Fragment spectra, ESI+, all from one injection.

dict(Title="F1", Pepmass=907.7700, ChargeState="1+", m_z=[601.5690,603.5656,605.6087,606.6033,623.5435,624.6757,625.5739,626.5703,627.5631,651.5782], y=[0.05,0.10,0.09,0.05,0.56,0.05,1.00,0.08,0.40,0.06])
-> Ion formula probably C57H104NaO6+. Elutes at 28.2 min.

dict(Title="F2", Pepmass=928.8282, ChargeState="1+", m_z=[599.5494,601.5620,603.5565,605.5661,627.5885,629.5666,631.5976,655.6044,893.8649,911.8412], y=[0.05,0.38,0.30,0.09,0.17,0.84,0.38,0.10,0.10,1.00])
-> Ion formula C59H110NO6+; adduct and structure open. This scan alone may not settle the call. Elutes at 28.2 min.

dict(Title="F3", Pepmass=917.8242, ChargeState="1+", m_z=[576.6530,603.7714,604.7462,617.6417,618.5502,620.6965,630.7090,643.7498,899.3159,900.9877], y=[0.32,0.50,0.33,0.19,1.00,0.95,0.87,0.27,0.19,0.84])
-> Ion formula probably C57H109N2O6+. Another ion of the same compound would help confirm this. Elutes at 28.2 min.

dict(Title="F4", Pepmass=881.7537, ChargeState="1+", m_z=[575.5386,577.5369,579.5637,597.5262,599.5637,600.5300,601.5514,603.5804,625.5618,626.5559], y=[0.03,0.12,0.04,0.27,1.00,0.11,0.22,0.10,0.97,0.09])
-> Ion formula C55H102NaO6+; adduct and structure open. This scan alone may not settle the call. Elutes at 28.2 min.

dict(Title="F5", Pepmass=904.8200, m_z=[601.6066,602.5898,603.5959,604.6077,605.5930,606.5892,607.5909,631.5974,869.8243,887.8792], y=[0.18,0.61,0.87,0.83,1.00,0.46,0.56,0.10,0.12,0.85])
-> Ion formula probably C57H108NO6+. The selected precursor is its M+2 isotope peak. Elutes at 28.3 min.

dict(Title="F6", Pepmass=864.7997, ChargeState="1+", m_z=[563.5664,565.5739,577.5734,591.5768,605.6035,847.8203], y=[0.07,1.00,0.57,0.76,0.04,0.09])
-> Ion formula C54H106NO6+; adduct and structure open. This scan alone may not settle the call. Elutes at 28.3 min.

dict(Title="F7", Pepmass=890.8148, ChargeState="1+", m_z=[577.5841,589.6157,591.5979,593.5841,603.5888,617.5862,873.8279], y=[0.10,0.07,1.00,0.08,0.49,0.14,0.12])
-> Ion formula C56H108NO6+; adduct and structure open. This scan alone may not settle the call. Elutes at 28.3 min.

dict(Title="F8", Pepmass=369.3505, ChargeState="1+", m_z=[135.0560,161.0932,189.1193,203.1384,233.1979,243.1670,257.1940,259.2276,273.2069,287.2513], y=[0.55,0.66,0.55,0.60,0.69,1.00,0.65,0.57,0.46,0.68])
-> Ion formula C27H45+; adduct and structure open. This scan alone may not settle the call. Much of the strong signal is not assigned to this ion. Elutes at 28.3 min.

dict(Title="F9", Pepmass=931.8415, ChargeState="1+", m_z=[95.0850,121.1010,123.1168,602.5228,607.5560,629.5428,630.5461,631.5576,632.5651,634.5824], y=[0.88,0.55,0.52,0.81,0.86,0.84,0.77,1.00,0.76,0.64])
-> Ion formula probably C58H111N2O6+. Another ion of the same compound would help confirm this. Elutes at 28.3 min.

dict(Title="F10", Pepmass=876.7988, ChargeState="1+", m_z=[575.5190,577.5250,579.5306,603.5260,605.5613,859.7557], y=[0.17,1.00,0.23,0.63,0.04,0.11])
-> Ion formula probably C55H106NO6+. This scan alone may not settle the call. Elutes at 28.4 min.

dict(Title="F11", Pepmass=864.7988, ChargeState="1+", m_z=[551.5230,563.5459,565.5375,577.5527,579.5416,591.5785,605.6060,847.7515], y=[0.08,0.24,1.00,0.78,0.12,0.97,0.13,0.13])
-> Ion formula C54H106NO6+; adduct and structure open. This scan alone may not settle the call. Elutes at 28.4 min.

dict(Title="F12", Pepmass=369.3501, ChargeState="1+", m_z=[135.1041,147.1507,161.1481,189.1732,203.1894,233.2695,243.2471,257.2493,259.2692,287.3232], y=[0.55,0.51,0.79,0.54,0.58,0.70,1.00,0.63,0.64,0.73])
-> Ion formula C27H45+; adduct and structure open. This scan alone may not settle the call. Much of the strong signal is not assigned to this ion. Elutes at 28.5 min.

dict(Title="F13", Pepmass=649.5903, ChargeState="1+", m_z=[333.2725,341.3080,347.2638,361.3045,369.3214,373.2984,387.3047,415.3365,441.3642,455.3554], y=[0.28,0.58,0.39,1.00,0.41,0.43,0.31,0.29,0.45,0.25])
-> Ion formula probably C45H77O2+. This scan alone may not settle the call. Much of the strong signal is not assigned to this ion. Elutes at 28.5 min.

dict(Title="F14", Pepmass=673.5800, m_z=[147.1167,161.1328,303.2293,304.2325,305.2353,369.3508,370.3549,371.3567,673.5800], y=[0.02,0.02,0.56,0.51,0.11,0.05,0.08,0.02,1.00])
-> Ion formula probably C45H76NaO2+. The selected precursor is its M+2 isotope peak. Elutes at 28.5 min.

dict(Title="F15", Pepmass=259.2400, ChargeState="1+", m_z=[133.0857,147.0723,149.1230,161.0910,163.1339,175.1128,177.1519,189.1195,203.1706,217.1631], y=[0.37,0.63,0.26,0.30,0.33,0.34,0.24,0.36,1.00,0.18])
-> Ion formula C19H31+; adduct and structure open. This scan alone may not settle the call. Much of the strong signal is not assigned to this ion. Elutes at 28.5 min.

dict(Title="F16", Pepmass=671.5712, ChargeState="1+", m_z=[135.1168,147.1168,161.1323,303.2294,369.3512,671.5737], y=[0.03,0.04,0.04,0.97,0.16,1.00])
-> A weak lead: CE 18:2, C45H76O2, [M+Na]+. Elutes at 28.5 min.

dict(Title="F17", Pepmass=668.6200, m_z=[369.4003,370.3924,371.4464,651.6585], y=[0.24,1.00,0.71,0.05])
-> Ion formula probably C41H82NO5+. This scan alone may not settle the call. Elutes at 28.6 min.

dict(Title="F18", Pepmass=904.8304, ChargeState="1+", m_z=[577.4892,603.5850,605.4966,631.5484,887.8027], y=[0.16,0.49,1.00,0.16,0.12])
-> Mass differences fit NH3 to 887.8027. Ion formula C57H110NO6+; adduct and structure open. This scan alone may not settle the call. Elutes at 28.6 min.

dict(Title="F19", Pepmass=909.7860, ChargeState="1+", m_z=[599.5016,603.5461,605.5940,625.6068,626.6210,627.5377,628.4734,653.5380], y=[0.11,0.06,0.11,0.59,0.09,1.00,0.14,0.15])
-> Ion formula C57H106NaO6+; adduct and structure open. This scan alone may not settle the call. Elutes at 28.6 min.

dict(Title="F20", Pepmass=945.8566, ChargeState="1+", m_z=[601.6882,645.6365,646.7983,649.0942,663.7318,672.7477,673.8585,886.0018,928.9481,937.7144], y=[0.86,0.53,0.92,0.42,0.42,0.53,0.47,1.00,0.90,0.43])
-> Ion formula probably C59H113N2O6+. Another ion of the same compound would help confirm this. Elutes at 28.6 min.

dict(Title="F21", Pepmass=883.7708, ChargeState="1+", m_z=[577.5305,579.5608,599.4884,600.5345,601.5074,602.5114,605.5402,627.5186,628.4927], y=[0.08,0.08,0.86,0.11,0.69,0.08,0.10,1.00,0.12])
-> Ion formula probably C55H104NaO6+. This scan alone may not settle the call. Much of the strong signal is not assigned to this ion. Elutes at 28.6 min.

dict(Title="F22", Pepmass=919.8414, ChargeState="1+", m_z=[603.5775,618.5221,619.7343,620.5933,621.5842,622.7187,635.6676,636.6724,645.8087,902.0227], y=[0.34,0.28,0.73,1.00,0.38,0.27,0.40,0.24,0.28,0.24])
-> Ion formula probably C57H111N2O6+. Another ion of the same compound would help confirm this. Elutes at 28.6 min.

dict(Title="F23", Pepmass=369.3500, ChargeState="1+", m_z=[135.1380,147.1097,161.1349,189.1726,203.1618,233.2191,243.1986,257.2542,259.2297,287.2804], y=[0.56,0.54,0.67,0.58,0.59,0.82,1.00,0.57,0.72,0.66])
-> Ion formula C27H45+; adduct and structure open. This scan alone may not settle the call. Much of the strong signal is not assigned to this ion. Elutes at 28.6 min.

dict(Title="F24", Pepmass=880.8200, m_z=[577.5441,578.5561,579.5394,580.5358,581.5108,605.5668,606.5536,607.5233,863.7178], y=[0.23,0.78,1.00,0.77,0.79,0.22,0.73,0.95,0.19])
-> Ion formula probably C55H108NO6+. The selected precursor is its M+2 isotope peak. Elutes at 28.6 min.

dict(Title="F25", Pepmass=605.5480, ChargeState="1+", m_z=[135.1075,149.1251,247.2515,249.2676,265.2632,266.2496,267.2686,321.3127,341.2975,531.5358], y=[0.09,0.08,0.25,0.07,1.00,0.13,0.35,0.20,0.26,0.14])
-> Ion formula C39H73O4+; adduct and structure open. This scan alone may not settle the call. Elutes at 28.7 min.

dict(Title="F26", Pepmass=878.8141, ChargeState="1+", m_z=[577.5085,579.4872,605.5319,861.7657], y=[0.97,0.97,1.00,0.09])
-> Ion formula C55H108NO6+; adduct and structure open. Likely class: Glycerolipids. Elutes at 28.7 min.

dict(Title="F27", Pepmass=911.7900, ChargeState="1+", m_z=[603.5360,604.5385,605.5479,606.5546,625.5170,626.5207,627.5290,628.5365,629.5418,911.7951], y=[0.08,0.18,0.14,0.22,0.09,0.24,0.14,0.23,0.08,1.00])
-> Ion formula probably C57H106NaO6+. Likely class: Glycerolipids. The selected precursor is its M+2 isotope peak. Elutes at 28.7 min.

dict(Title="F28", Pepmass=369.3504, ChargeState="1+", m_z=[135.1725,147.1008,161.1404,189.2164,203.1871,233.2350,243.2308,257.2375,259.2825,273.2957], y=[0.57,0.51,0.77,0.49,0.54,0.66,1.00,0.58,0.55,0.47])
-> Ion formula C27H45+; adduct and structure open. This scan alone may not settle the call. Much of the strong signal is not assigned to this ion. Elutes at 28.8 min.

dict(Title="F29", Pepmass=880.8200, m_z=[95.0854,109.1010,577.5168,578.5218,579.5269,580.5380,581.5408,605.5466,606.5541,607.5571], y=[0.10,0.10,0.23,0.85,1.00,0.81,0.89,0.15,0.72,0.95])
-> Ion formula C55H108NO6+; adduct and structure open. The selected precursor is its M+2 isotope peak. Elutes at 28.8 min.

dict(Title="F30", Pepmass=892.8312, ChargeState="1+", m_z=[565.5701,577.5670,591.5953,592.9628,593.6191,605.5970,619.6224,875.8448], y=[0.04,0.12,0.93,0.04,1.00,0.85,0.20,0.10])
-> Ion formula probably C56H110NO6+. Elutes at 28.8 min.

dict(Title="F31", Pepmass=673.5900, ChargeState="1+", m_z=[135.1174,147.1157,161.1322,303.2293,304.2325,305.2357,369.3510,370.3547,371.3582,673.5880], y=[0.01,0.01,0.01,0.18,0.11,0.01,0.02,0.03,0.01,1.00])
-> Ion formula probably C45H78NaO2+. This scan alone may not settle the call. Elutes at 28.8 min.

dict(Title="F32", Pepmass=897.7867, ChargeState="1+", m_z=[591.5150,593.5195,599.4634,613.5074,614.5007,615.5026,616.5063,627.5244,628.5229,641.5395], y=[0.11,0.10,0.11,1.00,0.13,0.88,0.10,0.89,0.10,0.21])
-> Ion formula probably C56H106NaO6+. This scan alone may not settle the call. Elutes at 28.8 min.

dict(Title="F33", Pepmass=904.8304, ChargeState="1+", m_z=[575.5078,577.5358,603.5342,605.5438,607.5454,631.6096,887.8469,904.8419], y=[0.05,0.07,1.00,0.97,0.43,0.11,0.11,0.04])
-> Ion formula probably C57H110NO6+. This scan alone may not settle the call. Much of the strong signal is not assigned to this ion. Elutes at 28.9 min.

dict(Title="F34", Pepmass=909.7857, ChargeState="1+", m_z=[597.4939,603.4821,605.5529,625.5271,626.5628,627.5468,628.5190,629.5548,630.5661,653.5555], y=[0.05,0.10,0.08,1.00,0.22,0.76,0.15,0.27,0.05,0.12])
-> Ion formula C57H106NaO6+; adduct and structure open. This scan alone may not settle the call. Elutes at 28.9 min.

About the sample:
Organism or sample type: Homo sapiens
Mass spectrometer: LTQ Velos ETD
This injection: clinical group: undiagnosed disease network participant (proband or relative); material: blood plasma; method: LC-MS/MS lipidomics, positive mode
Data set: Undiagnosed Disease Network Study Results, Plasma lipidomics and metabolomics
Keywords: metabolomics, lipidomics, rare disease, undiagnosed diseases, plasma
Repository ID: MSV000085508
